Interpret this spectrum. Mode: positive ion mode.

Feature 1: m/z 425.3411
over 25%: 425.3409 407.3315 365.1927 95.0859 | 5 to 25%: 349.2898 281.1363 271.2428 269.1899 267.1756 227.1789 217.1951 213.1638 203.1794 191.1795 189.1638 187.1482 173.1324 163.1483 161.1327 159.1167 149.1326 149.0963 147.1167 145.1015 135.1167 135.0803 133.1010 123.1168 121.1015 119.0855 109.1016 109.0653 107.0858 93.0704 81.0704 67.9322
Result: Tentative composition C29H45O2+. Another ion of the same compound would help confirm this. Observed at 17.3 min.
Peak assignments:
81.0704: C6H9+
93.0704: C7H9+
95.0859: C7H11+
107.0858: C8H11+
109.0653: C7H9O+
109.1016: C8H13+
119.0855: C9H11+
123.1168: C9H15+
133.1010: C10H13+
135.0803: C9H11O+
135.1167: C10H15+
145.1015: C11H13+
147.1167: C11H15+
149.0963: C10H13O+
149.1326: C11H17+
159.1167: C12H15+
161.1327: C12H17+
163.1483: C12H19+
173.1324: C13H17+
187.1482: C14H19+
189.1638: C14H21+
191.1795: C14H23+
203.1794: C15H23+
213.1638: C16H21+
217.1951: C16H25+
227.1789: C17H23+
269.1899: C19H25O+
271.2428: C20H31+
349.2898: C26H37+ (C3H8O2 lost)
407.3315: C29H43O+ (H2O lost)
425.3409: precursor

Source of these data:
Sample origin: Solanum capsicoides
Mass spectrometer: Q Exactive Plus
Preparation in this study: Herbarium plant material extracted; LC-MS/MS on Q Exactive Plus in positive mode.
Method: positive mode, Q Exactive Plus
Material: herbarium plant specimen
Title: RFA Herbarium Solanum samples 2018
